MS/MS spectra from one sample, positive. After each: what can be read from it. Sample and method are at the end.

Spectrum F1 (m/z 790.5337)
747.4930 0.124 C41H73NaO8P+
649.5162 1.000
627.5344 0.240 C41H71O4+
463.2215 0.049 C23H37NaO6P+
341.3049 0.103 C21H41O3+
186.0778 0.135
185.0769 0.178
184.0733 0.526
164.0083 0.382 C2H8NNaO4P+
120.9660 0.201
Assignment: Tentative composition C43H78NNaO8P+. Likely class: Glycerophospholipids. A better scan would help confirm this. RT 1271 s.

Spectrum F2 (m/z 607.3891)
551.3284 0.203 C34H48O4P+
495.2654 1.000 C30H40O4P+
439.2028 0.300 C26H32O4P+
Assignment: Likely formula C38H55O4P ([M+H]+, ion C38H56O4P+). Likely class: Organic phosphoric acids and derivatives. RT 1273 s.
Structure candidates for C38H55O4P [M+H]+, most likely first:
- CC(C)(C)c1ccc(OP(=O)(Oc2ccc(C(C)(C)C)cc2C(C)(C)C)Oc2ccc(C(C)(C)C)cc2C(C)(C)C)cc1 (in silico) (16%)
- (2-tert-butylphenyl) bis(2,4-ditert-butylphenyl) phosphate, CC(C)(C)c1ccc(OP(=O)(Oc2ccccc2C(C)(C)C)Oc2ccc(C(C)(C)C)cc2C(C)(C)C)c(C(C)(C)C)c1 (4%)
- something else (80%)

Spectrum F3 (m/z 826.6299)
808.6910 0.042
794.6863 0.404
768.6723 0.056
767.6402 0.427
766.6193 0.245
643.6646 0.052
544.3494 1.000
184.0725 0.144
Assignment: Tentative composition C47H89NO8P+. RT 1280 s.

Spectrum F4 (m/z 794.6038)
735.6104 0.437
734.6161 0.264
653.6578 0.057
526.3547 0.110
184.0603 1.000 C8H10NO4+
Assignment: Tentative composition C46H85NO7P+. Likely class: Glycerophospholipids. RT 1299 s.

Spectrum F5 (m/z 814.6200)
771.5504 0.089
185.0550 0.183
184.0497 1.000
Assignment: Tentative composition C46H87NO8P+. What was isolated is the M+2 isotope of that ion. RT 1300 s.

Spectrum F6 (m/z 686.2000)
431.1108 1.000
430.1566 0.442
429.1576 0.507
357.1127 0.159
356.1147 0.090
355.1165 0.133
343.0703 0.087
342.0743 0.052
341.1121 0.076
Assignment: Likely siloxane background ion. A better scan would help confirm this. RT 1304 s.

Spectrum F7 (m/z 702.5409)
684.6638 0.190
392.3521 0.043 C25H46NO2+
390.3346 0.256 C25H44NO2+
364.3003 1.000 C26H38N+
339.3511 0.249
313.3298 0.043
Assignment: Likely formula C39H76NO7P ([M+H]+, ion C39H77NO7P+). Likely class: Glycerophospholipids. A better scan would help confirm this. RT 1311 s.

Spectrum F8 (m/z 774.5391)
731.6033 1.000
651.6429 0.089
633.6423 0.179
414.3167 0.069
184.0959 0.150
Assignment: The ion is C43H78NNaO7P+. Another ion of the same compound would help confirm this. Much of the strong signal is not assigned to this ion. RT 1315 s.

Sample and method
Sample origin: Homo sapiens
Acquired on: LTQ Velos ETD
Clinical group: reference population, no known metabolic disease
Material: blood plasma
Method: LC-MS/MS lipidomics positive mode
Dataset: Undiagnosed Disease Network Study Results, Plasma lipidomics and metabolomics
